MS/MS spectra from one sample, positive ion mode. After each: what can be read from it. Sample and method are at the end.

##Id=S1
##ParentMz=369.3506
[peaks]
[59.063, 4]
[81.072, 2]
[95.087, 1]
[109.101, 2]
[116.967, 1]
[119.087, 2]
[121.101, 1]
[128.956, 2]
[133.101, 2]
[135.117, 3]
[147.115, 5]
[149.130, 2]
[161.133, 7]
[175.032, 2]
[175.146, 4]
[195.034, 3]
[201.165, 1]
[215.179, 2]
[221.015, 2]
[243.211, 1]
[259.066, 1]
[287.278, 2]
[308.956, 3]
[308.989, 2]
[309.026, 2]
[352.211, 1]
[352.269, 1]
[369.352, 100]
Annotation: The ion is C27H45+. RT 749 s.

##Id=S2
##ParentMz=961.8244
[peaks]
[415.359, 1]
[416.357, 1]
[441.378, 1]
[543.454, 1]
[645.533, 1]
[646.516, 2]
[673.520, 2]
[674.524, 4]
[737.651, 6] C49H85O4+
[738.646, 19] C47H87NaO4+•
[843.703, 1]
[926.789, 3]
[944.811, 21]
[961.823, 100] precursor
Annotation: The ion is C61H110NaO6+. Likely class: Glycerolipids. This ion alone may not settle the call. Estimated probability 0.91. RT 659 s.

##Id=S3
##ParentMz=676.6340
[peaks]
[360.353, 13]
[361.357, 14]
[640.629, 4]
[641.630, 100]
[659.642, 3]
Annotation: Reads as inorganic or metal-containing ion. Estimated probability 0.80. RT 561 s.

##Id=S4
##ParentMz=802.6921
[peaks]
[184.072, 2]
[264.280, 1]
[502.494, 2]
[503.407, 4] C32H55O4+
[503.430, 1] C29H59O6+
[505.423, 10] C32H57O4+
[507.438, 4]
[509.456, 1] C32H61O4+
[520.514, 2] C34H66NO2+
[521.449, 1]
[522.527, 7] C34H68NO2+
[531.445, 1] C34H59O4+
[540.537, 2] C34H70NO3+
[543.432, 1]
[545.454, 3] C35H61O4+
[545.479, 1] C32H65O6+
[559.465, 1]
[559.493, 1] C33H67O6+
[573.492, 2] C37H65O4+
[575.510, 1]
[599.497, 1]
[601.521, 20] C39H69O4+
[744.596, 1]
[784.579, 1]
[784.610, 1]
[784.755, 11]
[785.657, 2]
[802.694, 100] precursor
Annotation: Ion formula probably C50H92NO6+. Estimated probability 0.88. RT 578 s.

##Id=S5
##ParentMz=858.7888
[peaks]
[184.074, 4]
[195.036, 14]
[196.039, 2]
[547.470, 100] C35H63O4+
[549.486, 51] C35H65O4+
[573.485, 3]
[575.505, 11] C37H67O4+
[613.482, 3]
[763.493, 4]
[841.696, 26]
Annotation: Ion formula probably C55H104NO5+. RT 572 s.

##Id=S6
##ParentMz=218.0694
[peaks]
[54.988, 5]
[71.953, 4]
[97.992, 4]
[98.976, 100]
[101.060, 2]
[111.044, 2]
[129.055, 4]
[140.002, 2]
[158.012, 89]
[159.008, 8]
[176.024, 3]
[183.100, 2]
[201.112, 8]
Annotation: Reads as calcium adduct ion (CaC7H16NO4+). Estimated probability 0.62. RT 729 s.

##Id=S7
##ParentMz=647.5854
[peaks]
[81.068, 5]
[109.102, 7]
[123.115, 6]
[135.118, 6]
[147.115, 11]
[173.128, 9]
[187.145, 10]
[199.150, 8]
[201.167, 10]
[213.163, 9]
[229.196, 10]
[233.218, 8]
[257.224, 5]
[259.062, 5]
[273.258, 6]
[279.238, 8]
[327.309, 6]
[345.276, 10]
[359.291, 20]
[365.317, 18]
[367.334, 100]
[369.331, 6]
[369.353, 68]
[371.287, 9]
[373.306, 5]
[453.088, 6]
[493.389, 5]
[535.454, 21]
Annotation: By mass alone: 135.118 C10H15+, 109.102 C8H13+. No formula scored well. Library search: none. RT 634 s.

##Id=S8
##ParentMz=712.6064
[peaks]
[213.167, 3]
[227.178, 3]
[241.193, 3]
[259.244, 9] C19H31+
[367.337, 100] C27H43+
[369.351, 34] C27H45+
[439.348, 2]
[467.416, 2]
[695.559, 5]
[712.604, 39] precursor
Annotation: A weak lead: CE 22:7, C49H74O2, [M+NH4]+. Estimated probability 0.59. RT 624 s.

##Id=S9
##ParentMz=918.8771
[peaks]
[59.063, 4]
[337.044, 4]
[365.139, 3]
[531.063, 5]
[575.483, 21]
[575.518, 15]
[577.508, 5]
[612.895, 8]
[613.891, 15]
[614.885, 14]
[619.562, 16]
[619.601, 5] C41H79O3+
[619.618, 4]
[621.571, 5]
[621.619, 91] C41H81O3+
[621.687, 6]
[645.616, 100] C43H81O3+
[647.617, 5]
[647.640, 13]
[673.622, 4]
[673.655, 27] C45H85O3+
[692.762, 4] C47H98NO+
[725.132, 7]
[815.093, 9]
[853.518, 7]
[858.913, 5]
[901.854, 4]
[901.879, 6]
Annotation: Ion formula probably C59H116NO5+. RT 697 s.

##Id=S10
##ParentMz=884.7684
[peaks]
[262.250, 1]
[264.268, 3] C18H34N+
[339.287, 1]
[537.486, 1] C34H65O4+
[551.498, 1]
[561.486, 1] C36H65O4+
[563.501, 8] C36H67O4+
[575.502, 2] C37H67O4+
[580.828, 2]
[581.828, 1]
[584.575, 1]
[585.486, 7] C38H65O4+
[586.593, 4] C40H76NO+
[587.503, 13] C38H67O4+
[589.517, 12] C38H69O4+
[591.534, 1]
[597.485, 7] C39H65O4+
[599.504, 8] C39H67O4+
[601.519, 4] C39H69O4+
[603.535, 2] C39H71O4+
[611.503, 4] C40H67O4+
[612.889, 1]
[625.517, 3] C41H69O4+
[849.729, 2]
[866.828, 29]
[867.739, 13]
[877.718, 2]
[884.768, 100] precursor
Annotation: The ion is C56H102NO6+. Estimated probability 0.99. RT 615 s.

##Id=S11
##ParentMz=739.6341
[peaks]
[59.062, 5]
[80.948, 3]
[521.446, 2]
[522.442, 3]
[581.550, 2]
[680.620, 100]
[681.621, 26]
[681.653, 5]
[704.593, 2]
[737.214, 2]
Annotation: Candidate ion formulas, none certain: C47H83N2O4+ (score 0.17, explains 74%). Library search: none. RT 556 s.

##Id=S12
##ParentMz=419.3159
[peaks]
[57.071, 5] C4H9+
[59.061, 3]
[71.087, 15] C5H11+
[109.117, 3]
[116.967, 5]
[127.151, 14]
[149.025, 87] C8H5O3+
[153.056, 5]
[167.036, 2]
[174.128, 4]
[195.034, 19]
[225.147, 7]
[237.080, 9]
[237.102, 3]
[255.977, 5]
[275.166, 6] C17H23O3+
[293.172, 5]
[299.029, 3]
[314.951, 8]
[314.986, 31]
[340.998, 2]
[358.870, 3]
[358.960, 8]
[384.303, 6]
[384.322, 16]
[402.329, 4]
[402.349, 10]
[419.318, 100] precursor
Annotation: Tentatively Diisononyl phthalate, CC(C)CCCCCCOC(=O)c1ccccc1C(=O)OCCCCCCC(C)C or a related isomer (C26H42O4, [M+H]+). Estimated probability 0.65. RT 581 s.
Ranked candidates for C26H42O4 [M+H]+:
  Diisononyl phthalate, CC(C)CCCCCCOC(=O)c1ccccc1C(=O)OCCCCCCC(C)C, p=0.39
  Bis(3,5,5-trimethylhexyl) phthalate, CC(CCOC(=O)c1ccccc1C(=O)OCCC(C)CC(C)(C)C)CC(C)(C)C, p=0.08
  Dinonyl phthalate, CCCCCCCCCOC(=O)c1ccccc1C(=O)OCCCCCCCCC, p=0.04
  bis(3,4,4-trimethylhexyl) benzene-1,2-dicarboxylate, CCC(C)(C)C(C)CCOC(=O)c1ccccc1C(=O)OCCC(C)C(C)(C)CC, p=0.04
  bis(2,2,5-trimethylhexyl) benzene-1,2-dicarboxylate, CC(C)CCC(C)(C)COC(=O)c1ccccc1C(=O)OCC(C)(C)CCC(C)C, p=0.04
  none of these, p=0.41

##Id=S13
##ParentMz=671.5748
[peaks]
[135.118, 2]
[147.118, 5]
[149.130, 4]
[161.133, 6] C12H17+
[189.164, 3]
[195.034, 2]
[201.171, 2]
[215.181, 2]
[217.195, 3]
[243.211, 4]
[259.244, 2]
[273.246, 3]
[285.253, 3]
[303.234, 3]
[313.277, 3]
[360.384, 3]
[367.338, 5] C27H43+
[369.351, 100] C27H45+
[369.387, 5]
[370.359, 3]
[426.412, 2]
[636.597, 40]
[640.635, 6]
[654.521, 3]
[671.575, 91] precursor
Annotation: Likely the lipid CE 20:5 (C47H74O2, [M+H]+). Estimated probability 0.76. RT 558 s.

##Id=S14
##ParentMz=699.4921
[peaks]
[120.966, 1]
[253.250, 1]
[429.239, 1]
[447.250, 1]
[579.534, 22] C35H72NaO4+
[601.516, 26] C37H70NaO4+
[639.154, 1]
[697.243, 1]
[699.493, 100] precursor
Annotation: A weak lead: PA 34:0, C37H73O8P, [M+Na]+. This spectrum alone may not be enough to confirm it. Estimated probability 0.55. RT 720 s.

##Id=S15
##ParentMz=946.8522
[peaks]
[367.332, 2]
[369.351, 9] C27H45+
[561.485, 2]
[577.530, 2]
[579.509, 2]
[623.572, 4]
[647.578, 34] C45H75O2+
[649.592, 73] C45H77O2+
[651.603, 2]
[673.606, 1]
[675.622, 2]
[911.573, 2]
[929.837, 4] C63H109O4+
[946.858, 100] precursor
Annotation: Ion formula probably C63H112NO4+. Estimated probability 0.64. RT 702 s.
Ranked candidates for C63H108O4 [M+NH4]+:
  CCCCCC=CCC=CCCCCCCCC(=O)OC(CC=CCCCCCCCC(=O)OC1CCC2(C)C(=CCC3C2CCC2(C)C(C(C)CCCC(C)C)CCC32)C1)CCCCCC (in silico), p=0.20
  none of these, p=0.80

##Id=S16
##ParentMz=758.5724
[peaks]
[184.073, 23] C5H15NO4P+
[371.043, 1]
[700.499, 1]
[758.569, 100] precursor
Annotation: Ion formula probably C42H81NO8P+. Estimated probability 0.62. RT 581 s.

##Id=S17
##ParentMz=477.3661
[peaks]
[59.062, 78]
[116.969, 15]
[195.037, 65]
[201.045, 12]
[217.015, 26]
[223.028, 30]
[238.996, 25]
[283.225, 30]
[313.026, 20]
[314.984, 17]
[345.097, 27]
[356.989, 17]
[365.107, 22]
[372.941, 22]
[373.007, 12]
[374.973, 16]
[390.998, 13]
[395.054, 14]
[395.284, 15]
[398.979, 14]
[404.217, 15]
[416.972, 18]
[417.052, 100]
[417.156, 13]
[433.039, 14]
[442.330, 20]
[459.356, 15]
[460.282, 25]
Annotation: Mass differences fit H2O to 459.356, H2O + NH3 to 442.330. No formula scored well. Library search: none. RT 770 s.

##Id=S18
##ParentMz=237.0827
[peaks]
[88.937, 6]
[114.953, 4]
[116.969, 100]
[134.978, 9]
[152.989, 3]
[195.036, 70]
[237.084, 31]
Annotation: Reads as calcium adduct ion (CaC8H21O3S+). Estimated probability 0.93. RT 591 s.

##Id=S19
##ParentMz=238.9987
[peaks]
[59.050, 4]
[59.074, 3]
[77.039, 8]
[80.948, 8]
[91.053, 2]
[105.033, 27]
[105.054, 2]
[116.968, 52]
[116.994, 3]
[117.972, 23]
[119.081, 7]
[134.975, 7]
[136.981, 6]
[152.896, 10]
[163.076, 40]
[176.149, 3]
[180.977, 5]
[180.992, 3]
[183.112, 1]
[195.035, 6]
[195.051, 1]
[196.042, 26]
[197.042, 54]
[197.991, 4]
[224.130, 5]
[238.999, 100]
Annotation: By mass alone: 59.050 C3H7O+. No formula scored well. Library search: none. RT 695 s.

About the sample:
Source: Homo sapiens
Study design: Plasma from patients with treatment-resistant depression undergoing electroconvulsive therapy was profiled by untargeted LC-MS. Samples were taken before the first ECT treatment and about 3 weeks later, before the tenth treatment, to look for biomarkers of treatment response.
Treatment: electroconvulsive therapy
Material: blood plasma
Time: about 3 weeks, before tenth ECT
Clinical group: treatment-resistant depression
Method: QTOF positive mode
Project: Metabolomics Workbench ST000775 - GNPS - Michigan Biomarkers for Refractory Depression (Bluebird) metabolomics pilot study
